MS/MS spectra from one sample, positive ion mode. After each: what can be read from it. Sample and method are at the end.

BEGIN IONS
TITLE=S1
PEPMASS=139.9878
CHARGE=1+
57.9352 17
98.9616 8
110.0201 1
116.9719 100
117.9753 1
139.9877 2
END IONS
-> Reads as inorganic or metal-containing ion. tR 11.0 min.

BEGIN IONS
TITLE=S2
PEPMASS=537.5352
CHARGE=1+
50.0338 5
75.0383 6
129.9662 8
130.1430 7
146.9169 8
243.7779 7
281.2943 16 C18H37N2+
282.2786 100 C18H36NO+
299.3038 12
312.1387 7
328.3550 8
369.4015 8
END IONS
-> Tentatively N-[2-(hexadecanoylamino)ethyl]hexadecanamide, CCCCCCCCCCCCCCCC(=O)NCCNC(=O)CCCCCCCCCCCCCCC or a related isomer (C34H68N2O2, [M+H]+). Likely class: Fatty Acyls. This scan alone may not settle the call. tR 11.2 min.
Chance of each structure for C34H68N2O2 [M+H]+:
68% N-[2-(hexadecanoylamino)ethyl]hexadecanamide, CCCCCCCCCCCCCCCC(=O)NCCNC(=O)CCCCCCCCCCCCCCC
4% 2-hexyl-N-[2-(2-hexyldecanoylamino)ethyl]decanamide, CCCCCCCCC(CCCCCC)C(=O)NCCNC(=O)C(CCCCCC)CCCCCCCC
28% something else

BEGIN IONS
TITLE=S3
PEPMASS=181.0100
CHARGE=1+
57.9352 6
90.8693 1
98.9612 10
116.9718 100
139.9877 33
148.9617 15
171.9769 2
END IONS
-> Reads as inorganic or metal-containing ion. tR 11.3 min.

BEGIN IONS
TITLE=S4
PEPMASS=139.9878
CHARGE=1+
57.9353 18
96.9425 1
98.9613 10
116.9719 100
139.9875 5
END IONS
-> Reads as inorganic or metal-containing ion. tR 11.6 min.

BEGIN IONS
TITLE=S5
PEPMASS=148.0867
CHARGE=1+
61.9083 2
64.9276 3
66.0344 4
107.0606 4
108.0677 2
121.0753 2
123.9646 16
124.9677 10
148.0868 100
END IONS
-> Best ion formula, uncertain: C8H10N3+. Possibly formed in the source. tR 11.7 min.

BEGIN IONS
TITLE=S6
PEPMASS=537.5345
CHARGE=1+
55.9796 1
57.0343 1
139.9110 2
217.9750 2
281.2947 29 C18H37N2+
282.2785 100 C18H36NO+
283.2825 4
299.3045 17 C18H39N2O+
312.9196 2
420.3212 2
502.4757 2
END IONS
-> Tentatively N-[2-(hexadecanoylamino)ethyl]hexadecanamide, CCCCCCCCCCCCCCCC(=O)NCCNC(=O)CCCCCCCCCCCCCCC or a related isomer (C34H68N2O2, [M+H]+). tR 11.7 min.
Chance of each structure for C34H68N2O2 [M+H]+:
68% N-[2-(hexadecanoylamino)ethyl]hexadecanamide, CCCCCCCCCCCCCCCC(=O)NCCNC(=O)CCCCCCCCCCCCCCC
32% something else

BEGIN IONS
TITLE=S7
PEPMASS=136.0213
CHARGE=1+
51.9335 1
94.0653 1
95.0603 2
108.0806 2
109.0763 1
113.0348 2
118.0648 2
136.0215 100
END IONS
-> Best ion formula, uncertain: C7H6NS+. This scan alone may not settle the call. tR 11.7 min.

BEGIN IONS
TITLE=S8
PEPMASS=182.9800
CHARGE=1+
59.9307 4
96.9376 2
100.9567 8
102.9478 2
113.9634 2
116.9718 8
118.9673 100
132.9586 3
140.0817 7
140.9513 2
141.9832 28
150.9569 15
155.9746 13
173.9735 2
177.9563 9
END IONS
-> Reads as inorganic or metal-containing ion. tR 11.7 min.

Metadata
Organism or sample type: Mus musculus
Instrument: Q Exactive
Study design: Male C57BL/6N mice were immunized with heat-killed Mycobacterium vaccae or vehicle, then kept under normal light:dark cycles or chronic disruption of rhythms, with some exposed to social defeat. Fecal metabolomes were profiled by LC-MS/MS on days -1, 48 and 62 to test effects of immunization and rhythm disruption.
Treatment: vehicle (borate-buffered saline)
Material: feces
Strain: C57BL/6N
Time: day -1
Method: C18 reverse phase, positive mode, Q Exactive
Social defeat: SHC
Latitude and longitude as deposited: 40.10 N, 107.25 W
Setting: chronic disruption of rhythms
Data set: ONR Primary - Stool
Accession: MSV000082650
